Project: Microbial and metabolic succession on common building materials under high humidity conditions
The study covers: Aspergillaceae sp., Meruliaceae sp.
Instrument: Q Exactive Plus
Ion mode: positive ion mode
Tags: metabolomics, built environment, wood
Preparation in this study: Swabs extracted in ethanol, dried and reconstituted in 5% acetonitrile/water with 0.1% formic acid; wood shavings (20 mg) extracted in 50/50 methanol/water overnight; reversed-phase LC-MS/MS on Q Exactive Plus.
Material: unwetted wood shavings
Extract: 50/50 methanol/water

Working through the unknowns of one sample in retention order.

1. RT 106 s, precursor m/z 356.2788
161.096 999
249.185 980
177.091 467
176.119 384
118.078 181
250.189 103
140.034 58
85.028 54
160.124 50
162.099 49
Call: Tentatively 1,4-bis(2-tert-butylperoxypropan-2-yl)benzene, CC(C)(C)OOC(C)(C)c1ccc(C(C)(C)OOC(C)(C)C)cc1 (C20H34O4, [M+NH4]+). (p = 0.56).
Candidates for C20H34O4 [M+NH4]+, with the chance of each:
- 1,4-bis(2-tert-butylperoxypropan-2-yl)benzene, CC(C)(C)OOC(C)(C)c1ccc(C(C)(C)OOC(C)(C)C)cc1 0.56
- not listed 0.44
Annotated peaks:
- 177.091 = C11H13O2+ (C9H25NO2 lost)
- 176.119 = C12H16O+•
- 161.096 = C11H13O+ (C9H25NO3 lost)
- 118.078 = C9H10+•
- 85.028 = C4H5O2+

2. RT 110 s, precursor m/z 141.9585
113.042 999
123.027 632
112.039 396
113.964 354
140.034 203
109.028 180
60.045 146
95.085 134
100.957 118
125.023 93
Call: Reads as iron adduct ion (FeC3H4NO2+). This scan alone may not settle the call. (p = 0.95)

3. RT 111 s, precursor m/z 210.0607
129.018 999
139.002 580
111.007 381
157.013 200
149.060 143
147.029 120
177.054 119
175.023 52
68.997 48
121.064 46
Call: [M+NH4]+ of C6H8O7, probably Citric acid, O=C(O)CC(O)(CC(=O)O)C(=O)O. Class: Carboxylic acids and derivatives. (p = 0.81).
Candidates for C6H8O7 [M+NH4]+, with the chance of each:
- Citric acid, O=C(O)CC(O)(CC(=O)O)C(=O)O 0.81
- not listed 0.19
Annotated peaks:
- 175.023 = C6H7O6+ (H2O + NH3 lost)
- 157.013 = C6H5O5+ (2 H2O + NH3 lost)
- 147.029 = C5H7O5+ (CH5NO2 lost)
- 129.018 = C5H5O4+ (CH7NO3 lost)
- 111.007 = C5H3O3+ (CH9NO4 lost)
- 68.997 = C3HO2+ (C3H11NO5 lost)

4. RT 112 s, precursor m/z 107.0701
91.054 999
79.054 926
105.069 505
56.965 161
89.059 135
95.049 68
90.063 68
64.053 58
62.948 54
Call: The ion is C4H11O3+. This scan alone may not settle the call. Much of the strong signal is not assigned to this ion.

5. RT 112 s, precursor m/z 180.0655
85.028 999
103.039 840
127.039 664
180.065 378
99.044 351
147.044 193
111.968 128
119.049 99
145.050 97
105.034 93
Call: Tentative composition C9H10NO3+. (p = 0.72).
Annotated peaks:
- 180.065 = C9H10NO3+ precursor
- 127.039 = C6H7O3+ (C3H3N lost)
- 119.049 = C8H7O+ (CH3NO2 lost)
- 105.034 = C7H5O+ (C2H5NO2 lost)
- 103.039 = C4H7O3+ (C5H3N lost)
- 99.044 = C5H7O2+ (C4H3NO lost)
- 85.028 = C4H5O2+ (C5H5NO lost)

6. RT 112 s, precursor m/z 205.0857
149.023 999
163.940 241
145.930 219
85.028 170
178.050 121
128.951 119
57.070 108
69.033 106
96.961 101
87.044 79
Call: C12H13O3+; most likely C12H12O3 as [M+H]+. No structure assigned. (p = 0.72).
Candidates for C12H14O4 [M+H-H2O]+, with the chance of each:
- Monobutyl phthalate, CCCCOC(=O)c1ccccc1C(=O)O 0.16
- not listed 0.84
Annotated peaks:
- 149.023 = C8H5O3+ (C4H8 lost)
- 87.044 = C4H7O2+ (C8H6O lost)
- 85.028 = C4H5O2+ (C8H8O lost)
- 69.033 = C4H5O+ (C8H8O2 lost)
- 57.070 = C4H9+ (C8H4O3 lost)

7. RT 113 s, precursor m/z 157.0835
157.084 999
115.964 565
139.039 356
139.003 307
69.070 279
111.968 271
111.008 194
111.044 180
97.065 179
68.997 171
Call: Tentative composition C6H14NaO3+. This scan alone may not settle the call. Much of the strong signal is not assigned to this ion.

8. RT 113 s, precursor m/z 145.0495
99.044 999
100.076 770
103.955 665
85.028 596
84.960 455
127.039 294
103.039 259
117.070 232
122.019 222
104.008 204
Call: Tentative composition C6H9O4+.

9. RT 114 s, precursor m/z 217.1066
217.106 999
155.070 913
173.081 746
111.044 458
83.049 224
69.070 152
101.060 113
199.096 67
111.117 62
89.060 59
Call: [M+H]+ of C10H16O5; a weak lead is Lactone G (AA-DEG), O=C1CCCCC(=O)OCCOCCO1 or something close to it. (p = 0.66).
Candidates, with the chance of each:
- Lactone G (AA-DEG), O=C1CCCCC(=O)OCCOCCO1 as [M+H]+ 0.33
- bis(2-hydroxyethyl) hexanedioate, O=C(CCCCC(=O)OCCO)OCCO as [M+H-H2O]+ 0.07
- 6-[2-(2-hydroxyethoxy)ethoxy]-6-oxohexanoic acid, O=C(O)CCCCC(=O)OCCOCCO as [M+H-H2O]+ 0.06
- not listed 0.54
Annotated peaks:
- 217.106 = C10H17O5+ precursor
- 199.096 = C10H15O4+ (H2O lost)
- 173.081 = C8H13O4+ (C2H4O lost)
- 155.070 = C8H11O3+ (C2H6O2 lost)
- 111.117 = C8H15+ (C2H2O5 lost)
- 111.044 = C6H7O2+ (C4H10O3 lost)
- 101.060 = C5H9O2+ (C5H8O3 lost)
- 89.060 = C4H9O2+ (C6H8O3 lost)
- 83.049 = C5H7O+ (C5H10O4 lost)
- 69.070 = C5H9+ (C5H8O5 lost)

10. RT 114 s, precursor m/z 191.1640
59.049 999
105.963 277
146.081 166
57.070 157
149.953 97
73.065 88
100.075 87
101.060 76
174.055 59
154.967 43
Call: C10H23O3+; most likely C10H22O3 as [M+H]+. No structure assigned. Class: Organooxygen compounds. This scan alone may not settle the call. (p = 0.90).
Candidates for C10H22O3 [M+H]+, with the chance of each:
- 1-(1-butoxypropoxy)propan-1-ol, CCCCOC(CC)OC(O)CC 0.05
- 3-(3-butoxypropoxy)propan-1-ol, CCCCOCCCOCCCO (in silico) 0.04
- 1-(1-butoxypropan-2-yloxy)propan-2-ol, CCCCOCC(C)OCC(C)O 0.03
- not listed 0.88
Annotated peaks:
- 101.060 = C5H9O2+ (C5H14O lost)
- 73.065 = C4H9O+ (C6H14O2 lost)
- 59.049 = C3H7O+ (C7H16O2 lost)
- 57.070 = C4H9+ (C6H14O3 lost)

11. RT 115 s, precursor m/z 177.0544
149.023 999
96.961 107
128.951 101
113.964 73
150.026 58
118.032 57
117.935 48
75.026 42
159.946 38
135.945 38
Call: [M+H-H2O]+ of C10H10O4; probably Monoethyl phthalate, CCOC(=O)c1ccccc1C(=O)O or a near isomer. (p = 0.77).
Candidates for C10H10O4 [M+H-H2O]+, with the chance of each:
- Monoethyl phthalate, CCOC(=O)c1ccccc1C(=O)O 0.26
- not listed 0.74
Annotated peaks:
- 149.023 = C8H5O3+ (C2H4 lost)

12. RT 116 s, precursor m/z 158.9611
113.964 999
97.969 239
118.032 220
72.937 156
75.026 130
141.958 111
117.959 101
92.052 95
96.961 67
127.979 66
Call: Reads as inorganic or metal-containing ion. (p = 0.80)

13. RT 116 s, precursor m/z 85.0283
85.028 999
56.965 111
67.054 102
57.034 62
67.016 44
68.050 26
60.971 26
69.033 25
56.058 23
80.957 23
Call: The ion is C4H5O2+. This scan alone may not settle the call.

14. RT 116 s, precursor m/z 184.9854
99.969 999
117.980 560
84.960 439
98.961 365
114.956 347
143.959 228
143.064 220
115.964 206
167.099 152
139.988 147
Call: Reads as inorganic or metal-containing ion. (p = 0.80)

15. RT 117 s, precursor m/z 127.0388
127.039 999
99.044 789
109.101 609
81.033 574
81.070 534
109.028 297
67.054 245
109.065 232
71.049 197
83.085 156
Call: The ion is C6H7O3+.
